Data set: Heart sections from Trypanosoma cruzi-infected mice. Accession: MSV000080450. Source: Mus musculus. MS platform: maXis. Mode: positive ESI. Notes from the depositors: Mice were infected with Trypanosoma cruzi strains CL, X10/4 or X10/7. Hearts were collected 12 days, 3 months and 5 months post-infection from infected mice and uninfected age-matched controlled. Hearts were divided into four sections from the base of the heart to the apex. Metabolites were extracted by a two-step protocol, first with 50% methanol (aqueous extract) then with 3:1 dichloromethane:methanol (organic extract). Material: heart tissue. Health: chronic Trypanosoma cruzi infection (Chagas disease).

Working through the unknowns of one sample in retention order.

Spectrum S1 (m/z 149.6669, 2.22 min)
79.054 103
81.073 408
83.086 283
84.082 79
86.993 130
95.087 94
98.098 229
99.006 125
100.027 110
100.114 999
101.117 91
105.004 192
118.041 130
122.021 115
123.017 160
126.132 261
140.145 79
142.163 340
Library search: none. Formula: undetermined.

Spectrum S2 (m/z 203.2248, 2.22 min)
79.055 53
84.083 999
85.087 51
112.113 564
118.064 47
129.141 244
Ion formula probably C10H27N4+. This scan alone may not settle the call. Some main peaks are unassigned, so the spectrum may be mixed.

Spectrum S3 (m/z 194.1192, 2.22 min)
77.042 77
81.035 62
84.085 60
105.046 110
107.050 677 C7H7O+
108.053 53
118.956 60
133.053 75
135.045 999 C8H7O2+
136.049 90
148.115 133
149.076 54
163.050 60
165.040 69
169.040 62
180.995 54
186.947 59
194.120 69 C11H16NO2+ precursor
The ion is C11H16NO2+. This scan alone may not settle the call.

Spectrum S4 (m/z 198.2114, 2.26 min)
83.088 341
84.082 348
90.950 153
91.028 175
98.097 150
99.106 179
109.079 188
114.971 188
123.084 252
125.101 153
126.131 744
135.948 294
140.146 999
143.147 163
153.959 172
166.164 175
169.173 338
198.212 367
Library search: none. Formula: undetermined.

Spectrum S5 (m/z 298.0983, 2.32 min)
79.059 166
81.069 236 C6H9+
83.038 143
83.064 223
84.082 226 C5H10N+
86.097 180 C5H12N+
91.055 403 C7H7+
95.048 173 C6H7O+
95.085 180 C7H11+
101.028 153
107.052 220
123.083 203
124.030 153
130.088 166 C6H12NO2+
136.064 999
137.072 156 C7H9N2O+
140.144 303
238.114 180
[M+H]+ of C11H15N5O3S; a weak lead is 5'-methylthioadenosine, CSCC1OC(n2cnc3c(N)ncnc32)C(O)C1O or something close to it. This scan alone may not settle the call.
Chance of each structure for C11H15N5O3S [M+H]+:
  5'-methylthioadenosine, CSCC1OC(n2cnc3c(N)ncnc32)C(O)C1O: 0.29
  CSC1C(O)C(CO)OC1n1cnc2c(N)ncnc21: 0.06
  CC1(n2cnc3c(N)ncnc32)OC(CO)C(O)C1S: 0.03
  something else: 0.62

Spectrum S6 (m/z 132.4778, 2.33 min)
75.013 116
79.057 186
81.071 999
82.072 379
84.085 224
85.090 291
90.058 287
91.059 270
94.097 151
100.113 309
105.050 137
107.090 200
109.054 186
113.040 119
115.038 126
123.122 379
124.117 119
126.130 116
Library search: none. Formula: undetermined.

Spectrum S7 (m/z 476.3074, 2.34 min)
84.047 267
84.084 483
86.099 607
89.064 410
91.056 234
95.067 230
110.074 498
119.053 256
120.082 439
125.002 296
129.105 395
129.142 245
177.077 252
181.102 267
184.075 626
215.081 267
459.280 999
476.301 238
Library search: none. Formula: undetermined. Neutral losses: NH3 to 459.280. Fragments with one fitting formula: 120.082 C8H10N+. Commonly read as 120.082 (phenylalanine immonium), though other structures fit.

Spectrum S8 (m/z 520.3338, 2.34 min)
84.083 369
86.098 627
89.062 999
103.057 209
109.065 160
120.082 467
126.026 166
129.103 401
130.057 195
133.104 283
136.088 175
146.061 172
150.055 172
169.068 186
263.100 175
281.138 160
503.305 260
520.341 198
Ion formula probably C22H50NO12+. This scan alone may not settle the call. Some main peaks are unassigned, so the spectrum may be mixed.

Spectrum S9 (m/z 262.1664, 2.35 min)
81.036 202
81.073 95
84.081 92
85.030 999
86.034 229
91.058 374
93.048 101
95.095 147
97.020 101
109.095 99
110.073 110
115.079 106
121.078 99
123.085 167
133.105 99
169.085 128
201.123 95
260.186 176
Ion formula probably C12H24NO5+. This spectrum alone may not be enough to confirm it. Some main peaks are unassigned, so the spectrum may be mixed.

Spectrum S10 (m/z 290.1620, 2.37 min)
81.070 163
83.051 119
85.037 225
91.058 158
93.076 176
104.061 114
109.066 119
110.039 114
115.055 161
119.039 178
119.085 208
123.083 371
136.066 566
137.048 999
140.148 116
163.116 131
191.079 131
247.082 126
Ion formula probably C13H24NO6+. This scan alone may not settle the call.

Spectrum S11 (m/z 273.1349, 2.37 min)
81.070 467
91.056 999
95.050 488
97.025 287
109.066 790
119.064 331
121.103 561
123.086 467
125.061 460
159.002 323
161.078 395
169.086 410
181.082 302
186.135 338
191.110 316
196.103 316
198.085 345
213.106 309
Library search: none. Formula: undetermined. Fragments with one fitting formula: 121.103 C9H13+, 109.066 C7H9O+, 95.050 C6H7O+, 81.070 C6H9+.

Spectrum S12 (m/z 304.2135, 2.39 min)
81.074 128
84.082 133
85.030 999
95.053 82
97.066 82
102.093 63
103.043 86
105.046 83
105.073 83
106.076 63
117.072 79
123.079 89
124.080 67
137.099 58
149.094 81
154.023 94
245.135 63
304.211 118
Ion formula probably C15H30NO5+. Some main peaks are unassigned, so the spectrum may be mixed.

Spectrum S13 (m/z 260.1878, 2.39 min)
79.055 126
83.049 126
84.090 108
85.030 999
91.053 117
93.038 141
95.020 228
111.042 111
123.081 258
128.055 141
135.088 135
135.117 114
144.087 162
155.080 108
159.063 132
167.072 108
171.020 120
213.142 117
Ion formula probably C13H26NO4+. This scan alone may not settle the call. Some main peaks are unassigned, so the spectrum may be mixed.

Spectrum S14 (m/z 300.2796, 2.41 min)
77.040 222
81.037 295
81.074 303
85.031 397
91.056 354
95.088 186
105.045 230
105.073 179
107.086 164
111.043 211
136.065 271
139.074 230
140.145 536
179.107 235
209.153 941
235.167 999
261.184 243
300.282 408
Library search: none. Formula: undetermined. Fragments with one fitting formula: 77.040 C6H5+.

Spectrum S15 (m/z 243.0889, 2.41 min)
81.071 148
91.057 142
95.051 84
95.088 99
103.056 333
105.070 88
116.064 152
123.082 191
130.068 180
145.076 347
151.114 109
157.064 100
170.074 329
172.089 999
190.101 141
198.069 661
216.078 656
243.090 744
Likely lumichrome, Cc1cc2nc3[nH]c(=O)[nH]c(=O)c3nc2cc1C (C12H10N4O2, [M+H]+). Some main peaks are unassigned, so the spectrum may be mixed.
